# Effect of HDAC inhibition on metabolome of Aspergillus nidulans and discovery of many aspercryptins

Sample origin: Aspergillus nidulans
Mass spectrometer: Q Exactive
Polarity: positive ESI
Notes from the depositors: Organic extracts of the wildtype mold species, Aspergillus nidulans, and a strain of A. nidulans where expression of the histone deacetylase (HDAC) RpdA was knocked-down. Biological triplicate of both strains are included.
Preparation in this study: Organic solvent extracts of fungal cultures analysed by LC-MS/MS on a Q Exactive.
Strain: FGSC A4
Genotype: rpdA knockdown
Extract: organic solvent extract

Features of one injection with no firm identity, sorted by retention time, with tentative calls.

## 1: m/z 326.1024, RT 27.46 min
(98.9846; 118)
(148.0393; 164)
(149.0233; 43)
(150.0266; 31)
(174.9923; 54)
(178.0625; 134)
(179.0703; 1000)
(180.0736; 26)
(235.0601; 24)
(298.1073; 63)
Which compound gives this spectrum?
C18H16NO5+; most likely C18H15NO5 as [M+H]+. No structure assigned. (p = 0.75).
Peaks: 148.0393 C8H6NO2+ (loss of C10H10O3) | 149.0233 C8H5O3+ (loss of C10H11NO2) | 178.0625 C10H10O3+• | 179.0703 C10H11O3+ (loss of C8H5NO2) | 298.1073 C17H16NO4+ (loss of CO)

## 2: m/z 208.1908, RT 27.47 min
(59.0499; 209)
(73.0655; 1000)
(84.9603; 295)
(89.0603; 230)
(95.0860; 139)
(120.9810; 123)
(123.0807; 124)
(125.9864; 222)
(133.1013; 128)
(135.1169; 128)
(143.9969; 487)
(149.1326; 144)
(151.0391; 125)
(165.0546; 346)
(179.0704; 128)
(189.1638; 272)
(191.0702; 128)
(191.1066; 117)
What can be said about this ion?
C10H26NO3+; most likely C10H22O3 as [M+NH4]+. No structure assigned.

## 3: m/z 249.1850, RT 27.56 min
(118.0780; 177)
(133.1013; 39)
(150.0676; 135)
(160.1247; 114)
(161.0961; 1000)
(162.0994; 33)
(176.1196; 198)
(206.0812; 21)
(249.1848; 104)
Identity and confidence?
C16H25O2+; most likely C16H24O2 as [M+H]+. No structure assigned. (p = 0.77).
Peaks: 118.0780 C9H10+• | 150.0676 C9H10O2+• | 160.1247 C12H16+• | 161.0961 C11H13O+ (loss of C5H12O) | 176.1196 C12H16O+• | 249.1848 C16H25O2+ (precursor)

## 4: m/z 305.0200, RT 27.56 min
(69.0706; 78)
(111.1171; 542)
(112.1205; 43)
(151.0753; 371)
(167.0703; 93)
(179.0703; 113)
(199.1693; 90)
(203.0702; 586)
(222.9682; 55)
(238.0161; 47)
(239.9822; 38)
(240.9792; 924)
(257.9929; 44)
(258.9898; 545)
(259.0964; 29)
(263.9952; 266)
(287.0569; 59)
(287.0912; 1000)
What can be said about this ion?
Low-mass fragments fit 69.0706 C5H9+. No confident formula. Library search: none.

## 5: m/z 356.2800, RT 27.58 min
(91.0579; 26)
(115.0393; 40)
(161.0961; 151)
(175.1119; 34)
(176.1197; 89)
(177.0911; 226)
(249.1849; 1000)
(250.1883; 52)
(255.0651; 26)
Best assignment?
C20H38NO4+; most likely C20H34O4 as [M+NH4]+. No structure assigned. Some main peaks are unassigned, so the spectrum may be mixed.

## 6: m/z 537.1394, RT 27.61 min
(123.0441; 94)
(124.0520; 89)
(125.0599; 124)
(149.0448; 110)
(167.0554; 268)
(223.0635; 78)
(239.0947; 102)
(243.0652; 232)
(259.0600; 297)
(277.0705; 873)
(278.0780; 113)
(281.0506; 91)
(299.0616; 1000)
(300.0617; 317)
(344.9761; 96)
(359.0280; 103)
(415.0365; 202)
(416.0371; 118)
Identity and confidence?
C28H25O11+; most likely C28H24O11 as [M+H]+. No structure assigned. (p = 0.79).
Peaks: 123.0441 C7H7O2+ | 125.0599 C7H9O2+ | 149.0448 C5H9O5+ | 167.0554 C5H11O6+ | 243.0652 C14H11O4+ | 259.0600 C14H11O5+ | 277.0705 C14H13O6+ | 281.0506 C9H13O10+ | 299.0616 C9H15O11+ | 416.0371 C19H12O11+•

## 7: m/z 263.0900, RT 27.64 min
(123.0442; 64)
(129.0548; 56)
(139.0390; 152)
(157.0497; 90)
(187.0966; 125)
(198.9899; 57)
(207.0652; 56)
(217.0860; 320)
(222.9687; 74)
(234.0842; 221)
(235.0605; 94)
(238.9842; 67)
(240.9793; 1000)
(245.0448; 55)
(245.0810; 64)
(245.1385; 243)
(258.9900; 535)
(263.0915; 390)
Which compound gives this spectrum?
C14H15O5+; most likely C14H14O5 as [M+H]+. No structure assigned. Some main peaks are unassigned, so the spectrum may be mixed.

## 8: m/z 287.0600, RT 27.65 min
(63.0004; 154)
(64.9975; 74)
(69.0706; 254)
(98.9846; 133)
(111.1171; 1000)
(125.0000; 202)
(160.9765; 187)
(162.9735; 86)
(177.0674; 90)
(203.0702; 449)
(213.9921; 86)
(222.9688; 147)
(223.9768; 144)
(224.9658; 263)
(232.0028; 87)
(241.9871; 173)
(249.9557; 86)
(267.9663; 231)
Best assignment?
Low-mass fragments fit 69.0706 C5H9+. No confident formula. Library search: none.

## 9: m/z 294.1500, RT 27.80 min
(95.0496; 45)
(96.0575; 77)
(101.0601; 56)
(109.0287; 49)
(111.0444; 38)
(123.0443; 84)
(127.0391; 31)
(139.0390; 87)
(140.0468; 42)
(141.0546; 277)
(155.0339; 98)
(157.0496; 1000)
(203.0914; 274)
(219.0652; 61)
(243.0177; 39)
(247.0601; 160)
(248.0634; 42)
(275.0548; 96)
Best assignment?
Low-mass fragments fit 123.0443 C7H7O2+, 101.0601 C5H9O2+. No confident formula. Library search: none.

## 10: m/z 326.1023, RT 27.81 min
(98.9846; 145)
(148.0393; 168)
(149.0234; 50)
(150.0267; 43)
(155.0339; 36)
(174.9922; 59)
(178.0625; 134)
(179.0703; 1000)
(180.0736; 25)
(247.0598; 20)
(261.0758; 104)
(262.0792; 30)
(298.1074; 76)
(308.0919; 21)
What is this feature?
C18H16NO5+; most likely C18H15NO5 as [M+H]+. No structure assigned. (p = 0.75).
Peaks: 148.0393 C8H6NO2+ (loss of C10H10O3) | 149.0234 C8H5O3+ (loss of C10H11NO2) | 178.0625 C10H10O3+• | 179.0703 C10H11O3+ (loss of C8H5NO2) | 261.0758 C14H13O5+ (loss of C4H3N) | 298.1074 C17H16NO4+ (loss of CO)

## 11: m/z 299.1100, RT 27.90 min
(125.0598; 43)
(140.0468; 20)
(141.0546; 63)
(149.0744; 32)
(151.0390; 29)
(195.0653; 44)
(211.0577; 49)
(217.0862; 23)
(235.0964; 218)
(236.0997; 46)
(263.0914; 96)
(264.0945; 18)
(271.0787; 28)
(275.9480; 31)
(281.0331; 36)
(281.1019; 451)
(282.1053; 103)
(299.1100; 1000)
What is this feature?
Composition C12H20NaO7+; not identified further.

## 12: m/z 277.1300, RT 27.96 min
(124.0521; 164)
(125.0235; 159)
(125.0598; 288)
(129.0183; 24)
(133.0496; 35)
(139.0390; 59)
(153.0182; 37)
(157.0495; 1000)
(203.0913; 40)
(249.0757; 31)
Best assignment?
[M+H]+ of C12H20O7; a weak lead is Triethyl citrate, CCOC(=O)CC(O)(CC(=O)OCC)C(=O)OCC or something close to it. (p = 0.65).
Ranked candidates for C12H20O7 [M+H]+: 0.37 Triethyl citrate, CCOC(=O)CC(O)(CC(=O)OCC)C(=O)OCC | 0.63 none of these
Peaks: 124.0521 C7H8O2+• | 125.0235 C6H5O3+ (loss of C6H16O4) | 125.0598 C7H9O2+ (loss of C5H12O5) | 139.0390 C7H7O3+ (loss of C5H14O4) | 157.0495 C7H9O4+ (loss of C5H12O3)

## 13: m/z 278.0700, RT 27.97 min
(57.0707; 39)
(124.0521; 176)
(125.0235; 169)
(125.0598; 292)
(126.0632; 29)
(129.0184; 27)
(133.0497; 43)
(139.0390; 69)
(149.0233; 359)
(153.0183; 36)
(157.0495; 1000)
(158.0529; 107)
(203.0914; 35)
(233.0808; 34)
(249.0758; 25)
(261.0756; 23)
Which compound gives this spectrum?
Low-mass fragments fit 125.0235 C6H5O3+. Ranked ion formulas (unconfirmed): C10H16NO6S+ (80% of fragment height). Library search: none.

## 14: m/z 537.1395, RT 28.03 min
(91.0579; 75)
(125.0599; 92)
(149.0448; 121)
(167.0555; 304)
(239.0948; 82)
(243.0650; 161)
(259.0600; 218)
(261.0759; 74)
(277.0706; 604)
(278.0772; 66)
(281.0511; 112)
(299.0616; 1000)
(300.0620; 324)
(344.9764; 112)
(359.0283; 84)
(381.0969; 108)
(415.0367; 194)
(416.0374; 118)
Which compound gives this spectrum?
Low-mass fragments fit 125.0599 C7H9O2+. No confident formula. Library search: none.

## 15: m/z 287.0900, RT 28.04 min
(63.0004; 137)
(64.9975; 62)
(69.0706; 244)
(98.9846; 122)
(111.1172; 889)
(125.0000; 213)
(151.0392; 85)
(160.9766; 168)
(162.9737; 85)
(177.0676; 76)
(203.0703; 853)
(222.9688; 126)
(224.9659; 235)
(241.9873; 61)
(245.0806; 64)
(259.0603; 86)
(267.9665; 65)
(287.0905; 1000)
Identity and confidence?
Best ion formula, uncertain: C16H15O5+.
